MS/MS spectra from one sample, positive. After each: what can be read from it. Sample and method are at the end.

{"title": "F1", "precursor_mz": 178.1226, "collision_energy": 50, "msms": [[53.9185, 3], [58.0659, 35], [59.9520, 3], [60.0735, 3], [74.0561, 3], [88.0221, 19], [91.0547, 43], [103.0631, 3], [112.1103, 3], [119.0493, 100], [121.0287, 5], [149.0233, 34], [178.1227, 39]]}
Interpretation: C11H16NO+; most likely C11H16NO as [M]+. No structure assigned. This scan alone may not settle the call. (p = 0.84). It comes off at 964 s.
Structure candidates for C11H16NO [M]+, most likely first: 29% (2-formylphenyl)methyl-trimethylazanium, C[N+](C)(C)Cc1ccccc1C=O; 23% (3-formylphenyl)methyl-trimethylazanium, C[N+](C)(C)Cc1cccc(C=O)c1; 8% trimethyl(phenacyl)azanium, C[N+](C)(C)CC(=O)c1ccccc1; 40% something else
Peak assignments: 58.0659 C3H8N+; 91.0547 C7H7+ loss of C4H9NO; 119.0493 C8H7O+ loss of C3H9N; 178.1227 C11H16NO+ precursor

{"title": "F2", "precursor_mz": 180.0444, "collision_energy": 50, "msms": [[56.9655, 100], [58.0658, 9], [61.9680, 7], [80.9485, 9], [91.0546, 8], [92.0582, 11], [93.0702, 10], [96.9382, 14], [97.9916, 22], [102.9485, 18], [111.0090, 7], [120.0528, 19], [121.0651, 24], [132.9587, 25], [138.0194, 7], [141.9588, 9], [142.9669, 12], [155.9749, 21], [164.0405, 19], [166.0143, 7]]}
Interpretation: No confident match or formula. It comes off at 965 s.

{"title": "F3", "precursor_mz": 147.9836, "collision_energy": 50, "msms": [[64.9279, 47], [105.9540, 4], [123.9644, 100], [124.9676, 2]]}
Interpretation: Likely inorganic or metal-containing ion. (p = 0.80). It comes off at 965 s.

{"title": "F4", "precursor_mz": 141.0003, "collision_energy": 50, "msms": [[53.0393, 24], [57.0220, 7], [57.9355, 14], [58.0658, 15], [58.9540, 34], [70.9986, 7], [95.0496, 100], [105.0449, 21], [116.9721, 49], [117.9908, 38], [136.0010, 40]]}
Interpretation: Ion formula C6H5O2S+; adduct and structure open. Some main peaks are unassigned, so the spectrum may be mixed. It comes off at 968 s.

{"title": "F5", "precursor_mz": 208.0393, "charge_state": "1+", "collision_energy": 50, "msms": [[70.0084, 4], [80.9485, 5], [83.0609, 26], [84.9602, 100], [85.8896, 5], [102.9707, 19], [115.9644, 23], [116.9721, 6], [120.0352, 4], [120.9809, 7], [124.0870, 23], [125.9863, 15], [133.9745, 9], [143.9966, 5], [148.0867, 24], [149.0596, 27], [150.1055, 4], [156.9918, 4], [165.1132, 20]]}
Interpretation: No annotation. It comes off at 970 s.

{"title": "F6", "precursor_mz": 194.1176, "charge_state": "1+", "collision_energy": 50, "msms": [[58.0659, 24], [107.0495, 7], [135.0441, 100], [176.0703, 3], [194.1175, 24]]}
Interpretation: [M]+ of C11H16NO2; best candidate, uncertain: (4-carboxyphenyl)methyl-trimethylazanium, C[N+](C)(C)Cc1ccc(C(=O)O)cc1. (p = 0.58). It comes off at 975 s.
Structure candidates for C11H16NO2 [M]+, most likely first: 58% (4-carboxyphenyl)methyl-trimethylazanium, C[N+](C)(C)Cc1ccc(C(=O)O)cc1; 6% (3-carboxyphenyl)methyl-trimethylazanium, C[N+](C)(C)Cc1cccc(C(=O)O)c1; 36% something else
Peak assignments: 58.0659 C3H8N+; 107.0495 C7H7O+ loss of C4H9NO; 135.0441 C8H7O2+ loss of C3H9N; 194.1175 C11H16NO2+ precursor

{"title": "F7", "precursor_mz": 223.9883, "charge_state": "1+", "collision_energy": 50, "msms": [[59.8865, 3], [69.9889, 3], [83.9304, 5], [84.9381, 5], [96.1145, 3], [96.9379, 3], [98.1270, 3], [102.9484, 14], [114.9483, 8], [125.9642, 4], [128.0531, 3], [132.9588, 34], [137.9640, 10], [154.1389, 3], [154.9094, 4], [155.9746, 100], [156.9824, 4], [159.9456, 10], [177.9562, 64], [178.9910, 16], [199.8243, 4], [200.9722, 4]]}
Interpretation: Likely inorganic or metal-containing ion. (p = 0.80). It comes off at 979 s.

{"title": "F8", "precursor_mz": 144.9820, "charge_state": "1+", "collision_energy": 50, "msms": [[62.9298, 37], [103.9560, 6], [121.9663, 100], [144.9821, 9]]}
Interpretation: Likely inorganic or metal-containing ion. (p = 0.80). It comes off at 979 s.

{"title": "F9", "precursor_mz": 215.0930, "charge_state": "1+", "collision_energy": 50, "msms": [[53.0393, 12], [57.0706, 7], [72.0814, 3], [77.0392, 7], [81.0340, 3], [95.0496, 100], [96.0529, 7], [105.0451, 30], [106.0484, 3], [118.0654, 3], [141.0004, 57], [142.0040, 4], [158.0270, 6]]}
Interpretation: Neutral losses: C6H10O5 to 53.0393. It comes off at 988 s.

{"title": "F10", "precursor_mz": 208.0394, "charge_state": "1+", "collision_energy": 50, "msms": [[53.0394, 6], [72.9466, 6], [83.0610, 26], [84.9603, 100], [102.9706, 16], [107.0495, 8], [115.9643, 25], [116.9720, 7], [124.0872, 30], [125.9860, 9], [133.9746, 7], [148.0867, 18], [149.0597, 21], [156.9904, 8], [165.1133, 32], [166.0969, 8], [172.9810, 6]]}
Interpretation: Unknown. It comes off at 991 s.

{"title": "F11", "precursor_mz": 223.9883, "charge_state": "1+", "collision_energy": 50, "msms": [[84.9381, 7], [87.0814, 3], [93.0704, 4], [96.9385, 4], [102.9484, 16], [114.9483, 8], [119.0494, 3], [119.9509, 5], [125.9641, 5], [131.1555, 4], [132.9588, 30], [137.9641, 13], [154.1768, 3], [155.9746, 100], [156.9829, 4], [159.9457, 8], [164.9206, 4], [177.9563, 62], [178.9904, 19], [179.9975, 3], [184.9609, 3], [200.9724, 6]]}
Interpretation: Likely inorganic or metal-containing ion. (p = 0.80). It comes off at 1000 s.

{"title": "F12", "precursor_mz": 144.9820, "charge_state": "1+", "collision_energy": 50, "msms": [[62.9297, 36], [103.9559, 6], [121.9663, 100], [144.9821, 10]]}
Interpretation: Likely inorganic or metal-containing ion. (p = 0.80). It comes off at 1000 s.

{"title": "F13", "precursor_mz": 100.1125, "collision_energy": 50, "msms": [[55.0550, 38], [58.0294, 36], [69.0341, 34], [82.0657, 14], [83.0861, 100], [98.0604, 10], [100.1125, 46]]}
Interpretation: Ion formula probably C6H14N+. This spectrum alone may not be enough to confirm it. (p = 0.71) The spectrum may be mixed. It comes off at 1001 s.
Peak assignments: 55.0550 C4H7+ loss of C2H7N; 83.0861 C6H11+ loss of NH3; 100.1125 C6H14N+ precursor

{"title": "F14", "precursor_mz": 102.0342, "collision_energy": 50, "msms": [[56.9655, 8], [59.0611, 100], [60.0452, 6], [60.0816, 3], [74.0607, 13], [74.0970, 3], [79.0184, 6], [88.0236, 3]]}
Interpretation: Unknown. It comes off at 1002 s.

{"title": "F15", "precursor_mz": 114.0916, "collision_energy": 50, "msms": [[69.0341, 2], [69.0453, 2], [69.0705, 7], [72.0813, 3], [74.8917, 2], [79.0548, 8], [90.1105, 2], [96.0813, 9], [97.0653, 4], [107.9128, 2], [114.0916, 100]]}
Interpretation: [M+H]+ of C6H11NO; best candidate, uncertain: Caprolactam, OC1=NCCCCC1. (p = 0.69) The spectrum may be mixed. It comes off at 1003 s.
Structure candidates for C6H11NO [M+H]+, most likely first: 69% Caprolactam, OC1=NCCCCC1; 31% something else
Peak assignments: 69.0341 C4H5O+ loss of C2H7N; 69.0705 C5H9+ loss of CH3NO; 72.0813 C4H10N+ loss of C2H2O; 79.0548 C6H7+ loss of H2O + NH3; 96.0813 C6H10N+ loss of H2O; 97.0653 C6H9O+ loss of NH3; 114.0916 C6H12NO+ precursor

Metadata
Mass spectrometer: Thermo Q Exactive HF hybrid Orbitrap
Study design: Particulate metabolites were measured in surface seawater near the Hawaiian coast during a volcanic eruption. Stations differ in impact from lava-driven upwelling, with one station inside a phytoplankton bloom and another oligotrophic. The study asks how community metabolism differs between them.
Sample metadata: run type: pooled QC; material: Phytoplankton
Project: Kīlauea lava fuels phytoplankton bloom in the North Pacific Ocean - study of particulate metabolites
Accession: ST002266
